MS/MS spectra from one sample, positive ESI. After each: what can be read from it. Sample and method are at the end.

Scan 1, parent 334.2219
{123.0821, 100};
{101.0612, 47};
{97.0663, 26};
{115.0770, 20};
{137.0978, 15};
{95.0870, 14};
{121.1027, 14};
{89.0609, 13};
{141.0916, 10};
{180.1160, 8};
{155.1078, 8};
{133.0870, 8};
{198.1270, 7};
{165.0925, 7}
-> The ion is C16H32NO6+. This scan alone may not settle the call. Much of the strong signal is not assigned to this ion. Eluted at 2.6 min.

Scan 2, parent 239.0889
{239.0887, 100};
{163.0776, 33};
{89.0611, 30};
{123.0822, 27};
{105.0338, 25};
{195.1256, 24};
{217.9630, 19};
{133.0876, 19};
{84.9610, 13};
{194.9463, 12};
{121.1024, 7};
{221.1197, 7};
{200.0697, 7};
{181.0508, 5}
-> Best ion formula, uncertain: C10H16NaO5+. This scan alone may not settle the call. Eluted at 2.5 min.

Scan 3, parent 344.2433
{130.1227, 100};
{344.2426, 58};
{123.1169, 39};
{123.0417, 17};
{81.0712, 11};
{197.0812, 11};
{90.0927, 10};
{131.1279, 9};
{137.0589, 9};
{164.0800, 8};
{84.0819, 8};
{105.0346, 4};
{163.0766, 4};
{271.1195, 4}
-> Best ion formula, uncertain: C18H34NO5+. This spectrum alone may not be enough to confirm it. (p = 0.73). Eluted at 2.5 min.
Peak assignments: 105.0346: C7H5O+; 123.1169: C9H15+; 344.2426: C18H34NO5+ precursor

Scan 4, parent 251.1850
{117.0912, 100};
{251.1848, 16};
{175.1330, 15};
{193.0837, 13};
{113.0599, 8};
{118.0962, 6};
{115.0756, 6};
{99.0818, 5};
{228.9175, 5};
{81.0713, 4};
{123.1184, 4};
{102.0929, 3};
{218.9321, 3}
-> Ion C12H27O5+, likely [M+H]+ of C12H26O5; structure open. This scan alone may not settle the call. (p = 0.91). Eluted at 2.5 min.
Peak assignments: 113.0599: C6H9O2+ loss of C6H18O3; 115.0756: C6H11O2+ loss of C6H16O3; 117.0912: C6H13O2+ loss of C6H14O3; 175.1330: C9H19O3+ loss of C3H8O2; 251.1848: C12H27O5+ precursor

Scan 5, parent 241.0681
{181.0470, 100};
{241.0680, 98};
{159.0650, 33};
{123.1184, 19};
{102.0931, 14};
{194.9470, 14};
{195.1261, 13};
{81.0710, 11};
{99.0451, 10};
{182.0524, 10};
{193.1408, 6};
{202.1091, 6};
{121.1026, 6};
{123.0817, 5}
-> [M+Na]+ of C9H14O6; best candidate, uncertain: triacetin, CC(=O)OCC(COC(C)=O)OC(C)=O. (p = 0.57). Eluted at 2.6 min.
Ranked candidates for C9H14O6 [M+Na]+: triacetin, CC(=O)OCC(COC(C)=O)OC(C)=O (57%); dimethyl 3-acetyloxypentanedioate, COC(=O)CC(CC(=O)OC)OC(C)=O (5%); other (38%)
Peak assignments: 81.0710: C6H9+ loss of C3H5NaO6; 99.0451: C5H7O2+ loss of C4H7NaO4; 123.0817: C8H11O+ loss of CH3NaO5; 159.0650: C7H11O4+ loss of C2H3NaO2; 181.0470: C7H10NaO4+ loss of C2H4O2; 241.0680: C9H14NaO6+ precursor

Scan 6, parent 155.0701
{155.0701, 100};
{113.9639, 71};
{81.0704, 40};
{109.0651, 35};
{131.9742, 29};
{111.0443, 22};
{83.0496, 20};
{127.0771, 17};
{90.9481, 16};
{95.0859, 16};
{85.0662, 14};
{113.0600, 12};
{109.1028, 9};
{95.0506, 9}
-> The ion is C8H11O3+. May be an in-source fragment. (p = 0.95). Eluted at 2.4 min.
Peak assignments: 81.0704: C6H9+ loss of C2H2O3; 83.0496: C5H7O+ loss of C3H4O2; 109.0651: C7H9O+ loss of CH2O2; 111.0443: C6H7O2+ loss of C2H4O; 113.0600: C6H9O2+ loss of C2H2O; 155.0701: C8H11O3+ precursor

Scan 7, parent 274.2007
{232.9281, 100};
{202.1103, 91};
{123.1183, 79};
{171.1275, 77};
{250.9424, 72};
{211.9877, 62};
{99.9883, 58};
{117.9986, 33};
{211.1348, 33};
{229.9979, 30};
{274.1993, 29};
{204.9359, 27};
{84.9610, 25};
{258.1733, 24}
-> The ion is C14H28NO4+. This scan alone may not settle the call. Eluted at 2.4 min.

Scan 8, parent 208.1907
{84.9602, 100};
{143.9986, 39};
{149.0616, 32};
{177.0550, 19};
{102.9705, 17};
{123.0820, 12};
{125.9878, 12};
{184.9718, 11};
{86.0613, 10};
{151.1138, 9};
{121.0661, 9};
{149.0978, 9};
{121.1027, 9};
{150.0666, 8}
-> Best ion formula, uncertain: C10H26NO3+. This spectrum alone may not be enough to confirm it. Much of the strong signal is not assigned to this ion. Eluted at 2.6 min.

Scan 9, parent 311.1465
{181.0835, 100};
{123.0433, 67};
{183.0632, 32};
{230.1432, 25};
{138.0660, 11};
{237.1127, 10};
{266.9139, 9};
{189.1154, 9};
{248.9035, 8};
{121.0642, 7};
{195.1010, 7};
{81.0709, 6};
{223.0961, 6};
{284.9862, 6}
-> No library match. Ranked ion formulas (unconfirmed): C12H19N6O4+ (62% of fragment height). Low-mass fragments fit 138.0660 C6H8N3O+. Eluted at 2.6 min.

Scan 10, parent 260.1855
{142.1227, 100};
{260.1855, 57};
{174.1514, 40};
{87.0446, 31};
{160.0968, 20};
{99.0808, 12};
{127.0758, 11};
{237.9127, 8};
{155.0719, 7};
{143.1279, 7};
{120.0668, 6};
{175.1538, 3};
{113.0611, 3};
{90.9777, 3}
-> Best ion formula, uncertain: C13H26NO4+. (p = 0.89). Eluted at 2.6 min.
Peak assignments: 87.0446: C4H7O2+ loss of C9H19NO2; 99.0808: C6H11O+ loss of C7H15NO3; 120.0668: C4H10NO3+ loss of C9H16O; 127.0758: C7H11O2+ loss of C6H15NO2; 142.1227: C8H16NO+ loss of C5H10O3; 160.0968: C7H14NO3+ loss of C6H12O; 260.1855: C13H26NO4+ precursor

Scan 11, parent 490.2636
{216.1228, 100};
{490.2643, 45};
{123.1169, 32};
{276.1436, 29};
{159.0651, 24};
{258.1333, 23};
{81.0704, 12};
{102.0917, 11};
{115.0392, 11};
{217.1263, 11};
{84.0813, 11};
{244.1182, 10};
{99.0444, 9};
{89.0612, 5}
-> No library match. Formula: undetermined. Low-mass fragments fit 123.1169 C9H15+, 115.0392 C5H7O3+, 102.0917 C5H12NO+, 99.0444 C5H7O2+, 84.0813 C5H10N+, 81.0704 C6H9+. Eluted at 2.4 min.

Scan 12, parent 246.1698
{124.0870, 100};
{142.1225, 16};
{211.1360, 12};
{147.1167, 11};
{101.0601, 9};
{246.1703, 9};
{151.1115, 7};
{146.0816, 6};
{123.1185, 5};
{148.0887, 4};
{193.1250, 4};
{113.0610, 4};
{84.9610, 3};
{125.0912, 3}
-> The ion is C12H24NO4+. This scan alone may not settle the call. Eluted at 2.4 min.

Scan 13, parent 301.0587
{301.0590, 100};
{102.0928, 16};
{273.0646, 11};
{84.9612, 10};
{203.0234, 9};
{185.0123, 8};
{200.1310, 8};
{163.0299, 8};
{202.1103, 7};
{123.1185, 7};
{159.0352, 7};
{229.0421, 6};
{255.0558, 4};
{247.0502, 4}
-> Reads as iron adduct ion (FeC9H17N4O4+). (p = 0.53). Eluted at 2.4 min.

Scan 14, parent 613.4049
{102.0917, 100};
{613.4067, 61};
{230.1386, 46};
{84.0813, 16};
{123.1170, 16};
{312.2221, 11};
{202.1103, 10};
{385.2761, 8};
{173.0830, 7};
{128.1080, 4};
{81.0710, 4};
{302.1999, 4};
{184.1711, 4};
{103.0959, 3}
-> Ion C32H57N2O9+, likely [M+H]+ of C32H56N2O9; structure open. (p = 0.75). Eluted at 2.5 min.
Ranked candidates for C32H56N2O9 [M+H]+: CCOC(=O)CCC(=O)OCCN1C(C)(C)CC(OC(=O)CCC(=O)OC2CC(C)(C)N(CCO)C(C)(C)C2)CC1(C)C (in silico) (16%); other (84%)
Peak assignments: 84.0813: C5H10N+; 102.0917: C5H12NO+; 123.1170: C9H15+; 128.1080: C7H14NO+; 230.1386: C11H20NO4+; 613.4067: C32H57N2O9+ precursor

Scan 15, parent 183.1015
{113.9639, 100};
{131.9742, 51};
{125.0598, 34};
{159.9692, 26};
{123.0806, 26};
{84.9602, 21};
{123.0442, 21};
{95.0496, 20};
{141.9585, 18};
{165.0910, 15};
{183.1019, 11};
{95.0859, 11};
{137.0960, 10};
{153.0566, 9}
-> Ion C10H15O3+, likely [M+H]+ of C10H14O3; structure open. Much of the strong signal is not assigned to this ion. Eluted at 2.4 min.

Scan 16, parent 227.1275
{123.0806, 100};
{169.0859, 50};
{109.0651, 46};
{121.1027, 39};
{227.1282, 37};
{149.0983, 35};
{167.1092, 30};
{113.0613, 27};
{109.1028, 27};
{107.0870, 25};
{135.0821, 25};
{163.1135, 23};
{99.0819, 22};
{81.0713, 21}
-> The ion is C12H19O4+. This scan alone may not settle the call. Eluted at 2.6 min.

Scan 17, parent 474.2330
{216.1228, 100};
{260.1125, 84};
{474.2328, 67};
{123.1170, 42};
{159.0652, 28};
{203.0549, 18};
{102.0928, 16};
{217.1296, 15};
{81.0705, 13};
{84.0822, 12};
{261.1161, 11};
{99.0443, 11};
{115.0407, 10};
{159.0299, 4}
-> Best ion formula, uncertain: C22H36NO10+. (p = 0.70). Eluted at 2.3 min.
Peak assignments: 81.0705: C6H9+; 99.0443: C5H7O2+; 123.1170: C9H15+; 159.0299: C6H7O5+; 159.0652: C7H11O4+; 203.0549: C8H11O6+; 216.1228: C10H18NO4+; 260.1125: C11H18NO6+; 474.2328: C22H36NO10+ precursor

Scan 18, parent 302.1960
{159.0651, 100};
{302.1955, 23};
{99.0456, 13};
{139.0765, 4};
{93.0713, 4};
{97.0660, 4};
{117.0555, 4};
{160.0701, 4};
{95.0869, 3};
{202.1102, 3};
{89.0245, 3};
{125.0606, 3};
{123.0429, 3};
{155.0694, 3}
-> Best ion formula, uncertain: C15H28NO5+. (p = 0.58). Eluted at 2.6 min.
Peak assignments: 139.0765: C8H11O2+ loss of C7H17NO3; 159.0651: C7H11O4+ loss of C8H17NO; 302.1955: C15H28NO5+ precursor

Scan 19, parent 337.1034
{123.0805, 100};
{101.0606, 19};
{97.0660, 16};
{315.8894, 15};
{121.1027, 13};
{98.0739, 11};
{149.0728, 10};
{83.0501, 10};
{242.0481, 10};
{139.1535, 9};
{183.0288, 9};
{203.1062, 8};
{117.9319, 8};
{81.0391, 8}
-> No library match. Formula: undetermined. Low-mass fragments fit 123.0805 C8H11O+, 101.0606 C5H9O2+. Eluted at 2.4 min.

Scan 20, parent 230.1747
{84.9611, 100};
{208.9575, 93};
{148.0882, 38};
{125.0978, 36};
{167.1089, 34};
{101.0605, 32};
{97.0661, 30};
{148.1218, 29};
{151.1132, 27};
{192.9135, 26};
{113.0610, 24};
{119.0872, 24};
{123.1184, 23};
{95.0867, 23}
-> The ion is C12H24NO3+. This scan alone may not settle the call. Eluted at 2.5 min.

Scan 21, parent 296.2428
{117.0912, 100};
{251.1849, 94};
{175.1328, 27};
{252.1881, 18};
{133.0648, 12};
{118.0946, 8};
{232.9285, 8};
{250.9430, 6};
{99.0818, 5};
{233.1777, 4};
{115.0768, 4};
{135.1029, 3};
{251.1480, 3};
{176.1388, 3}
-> The ion is C14H34NO5+. This scan alone may not settle the call. Eluted at 2.5 min.

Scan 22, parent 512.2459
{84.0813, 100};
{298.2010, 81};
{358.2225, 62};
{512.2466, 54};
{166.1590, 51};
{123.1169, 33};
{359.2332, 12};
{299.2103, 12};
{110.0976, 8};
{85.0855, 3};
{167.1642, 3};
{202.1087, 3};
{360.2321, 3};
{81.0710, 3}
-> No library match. Formula: undetermined. Low-mass fragments fit 166.1590 C11H20N+, 123.1169 C9H15+, 84.0813 C5H10N+. Eluted at 2.4 min.

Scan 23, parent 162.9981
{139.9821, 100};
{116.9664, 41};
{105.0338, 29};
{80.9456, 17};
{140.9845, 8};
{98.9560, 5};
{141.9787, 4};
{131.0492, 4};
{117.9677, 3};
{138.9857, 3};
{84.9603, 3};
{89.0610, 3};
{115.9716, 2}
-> Reads as inorganic or metal-containing ion. (p = 0.80). Eluted at 2.6 min.

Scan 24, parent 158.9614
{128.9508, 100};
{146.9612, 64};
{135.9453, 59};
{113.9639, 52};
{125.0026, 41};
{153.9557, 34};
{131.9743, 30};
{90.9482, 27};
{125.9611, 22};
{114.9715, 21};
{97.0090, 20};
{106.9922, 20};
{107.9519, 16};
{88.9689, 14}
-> Reads as inorganic or metal-containing ion. (p = 0.80). Eluted at 2.5 min.

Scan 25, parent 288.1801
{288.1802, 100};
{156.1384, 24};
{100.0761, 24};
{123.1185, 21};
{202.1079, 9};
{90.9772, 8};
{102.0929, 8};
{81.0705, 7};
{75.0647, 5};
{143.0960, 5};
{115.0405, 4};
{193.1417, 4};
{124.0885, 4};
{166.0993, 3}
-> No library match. Formula: undetermined. Precursor loses C5H8O4 to 156.1384. Low-mass fragments fit 100.0761 C5H10NO+, 81.0705 C6H9+. Eluted at 2.4 min.

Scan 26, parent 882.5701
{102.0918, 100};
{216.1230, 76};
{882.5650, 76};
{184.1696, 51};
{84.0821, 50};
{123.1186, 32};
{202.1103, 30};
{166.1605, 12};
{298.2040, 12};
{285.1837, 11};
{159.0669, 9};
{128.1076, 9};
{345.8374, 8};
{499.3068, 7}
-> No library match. Formula: undetermined. Low-mass fragments fit 159.0669 C8H7N4+, 128.1076 C7H14NO+, 102.0918 C5H12NO+. Eluted at 2.5 min.

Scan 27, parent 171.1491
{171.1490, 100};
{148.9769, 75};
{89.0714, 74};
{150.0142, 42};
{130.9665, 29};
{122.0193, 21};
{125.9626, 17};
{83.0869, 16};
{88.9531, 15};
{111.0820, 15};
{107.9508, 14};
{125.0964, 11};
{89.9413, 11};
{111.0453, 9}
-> Best ion formula, uncertain: C9H19N2O+. Much of the strong signal is not assigned to this ion. Eluted at 2.5 min.

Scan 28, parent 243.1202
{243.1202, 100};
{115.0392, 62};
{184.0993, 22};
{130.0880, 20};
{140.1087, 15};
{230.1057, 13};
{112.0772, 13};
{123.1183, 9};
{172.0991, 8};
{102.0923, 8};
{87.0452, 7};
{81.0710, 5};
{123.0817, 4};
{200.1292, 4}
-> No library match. Formula: undetermined. Eluted at 2.5 min.

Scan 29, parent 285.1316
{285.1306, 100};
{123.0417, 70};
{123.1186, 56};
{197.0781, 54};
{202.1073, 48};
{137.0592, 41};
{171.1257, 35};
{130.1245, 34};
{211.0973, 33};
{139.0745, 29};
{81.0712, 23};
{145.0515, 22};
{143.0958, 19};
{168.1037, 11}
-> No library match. Formula: undetermined. Precursor loses C6H10O4 to 139.0745. Low-mass fragments fit 145.0515 C7H5N4+. Eluted at 2.5 min.

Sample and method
Organism: Homo sapiens
Mass spectrometer: Q Exactive
Preparation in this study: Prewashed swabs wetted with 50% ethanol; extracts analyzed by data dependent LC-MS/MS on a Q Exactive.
Extract: 50% ethanol swab
Material: skin and surface swab
Study: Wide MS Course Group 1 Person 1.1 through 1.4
